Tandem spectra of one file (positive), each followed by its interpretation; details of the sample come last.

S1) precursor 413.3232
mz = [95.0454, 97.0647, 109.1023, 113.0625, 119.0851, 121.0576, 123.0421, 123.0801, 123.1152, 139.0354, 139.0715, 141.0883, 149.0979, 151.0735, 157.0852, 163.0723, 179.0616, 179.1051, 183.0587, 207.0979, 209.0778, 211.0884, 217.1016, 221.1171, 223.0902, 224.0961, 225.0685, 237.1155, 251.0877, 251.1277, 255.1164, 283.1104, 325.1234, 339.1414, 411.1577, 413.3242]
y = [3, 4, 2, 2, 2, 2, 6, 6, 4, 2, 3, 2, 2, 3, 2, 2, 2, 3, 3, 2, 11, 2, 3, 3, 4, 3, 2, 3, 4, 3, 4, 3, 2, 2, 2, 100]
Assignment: By mass alone: 119.0851 C9H11+. No formula scored well. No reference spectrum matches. RT 365 s.

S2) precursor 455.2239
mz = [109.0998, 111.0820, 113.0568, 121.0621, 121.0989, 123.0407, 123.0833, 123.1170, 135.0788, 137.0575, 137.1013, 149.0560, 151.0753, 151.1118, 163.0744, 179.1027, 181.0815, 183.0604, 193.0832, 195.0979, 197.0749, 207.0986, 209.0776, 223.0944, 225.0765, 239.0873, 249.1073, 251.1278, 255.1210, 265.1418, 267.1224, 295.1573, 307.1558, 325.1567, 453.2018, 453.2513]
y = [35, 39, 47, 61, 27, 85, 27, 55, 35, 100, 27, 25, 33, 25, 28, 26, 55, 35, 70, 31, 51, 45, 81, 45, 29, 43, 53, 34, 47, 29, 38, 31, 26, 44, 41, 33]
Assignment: By mass alone: 123.1170 C9H15+. No formula scored well. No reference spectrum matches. RT 367 s.

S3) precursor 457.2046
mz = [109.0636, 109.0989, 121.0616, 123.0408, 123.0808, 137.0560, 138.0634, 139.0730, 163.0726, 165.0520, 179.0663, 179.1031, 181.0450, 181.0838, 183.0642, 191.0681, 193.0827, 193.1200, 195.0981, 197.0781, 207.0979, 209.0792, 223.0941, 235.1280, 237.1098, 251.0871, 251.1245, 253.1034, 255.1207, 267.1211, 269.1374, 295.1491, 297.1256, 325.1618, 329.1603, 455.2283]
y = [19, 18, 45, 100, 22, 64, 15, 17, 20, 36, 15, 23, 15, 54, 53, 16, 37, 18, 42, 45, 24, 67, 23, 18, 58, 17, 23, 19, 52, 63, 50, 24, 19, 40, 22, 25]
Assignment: C20H34NaO10+; most likely C20H34O10 as [M+Na]+. No structure assigned. This scan alone may not settle the call. RT 399 s.
Peak formulas, by exact mass: 109.0636 = C7H9O+; 123.0808 = C8H11O+; 139.0730 = C6H12NaO2+; 179.1031 = C9H16NaO2+; 191.0681 = C9H12NaO3+; 193.1200 = C10H18NaO2+; 207.0979 = C10H16NaO3+; 251.0871 = C11H16NaO5+; 251.1245 = C12H20NaO4+; 253.1034 = C11H18NaO5+; 325.1618 = C15H26NaO6+ (C5H8O4 lost); 329.1603 = C16H25O7+ (C4H9NaO3 lost)

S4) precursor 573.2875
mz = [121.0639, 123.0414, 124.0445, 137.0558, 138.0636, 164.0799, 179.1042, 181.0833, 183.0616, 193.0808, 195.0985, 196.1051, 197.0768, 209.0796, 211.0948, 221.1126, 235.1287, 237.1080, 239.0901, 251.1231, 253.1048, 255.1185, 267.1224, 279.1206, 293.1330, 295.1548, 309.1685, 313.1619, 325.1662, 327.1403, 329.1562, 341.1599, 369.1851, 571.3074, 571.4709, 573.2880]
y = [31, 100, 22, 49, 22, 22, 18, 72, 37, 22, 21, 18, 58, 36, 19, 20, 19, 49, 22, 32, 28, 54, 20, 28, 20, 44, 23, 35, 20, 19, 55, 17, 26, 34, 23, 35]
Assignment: Formula candidates: C26H46NaO12+, score 0.14. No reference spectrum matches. RT 511 s.

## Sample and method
Source: Penicillium herquei
Mass spectrometer: impact HD
Preparation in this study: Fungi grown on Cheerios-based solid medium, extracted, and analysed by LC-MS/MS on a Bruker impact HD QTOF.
Medium: Cheerios-based medium
Material: fungal culture extract
Dataset: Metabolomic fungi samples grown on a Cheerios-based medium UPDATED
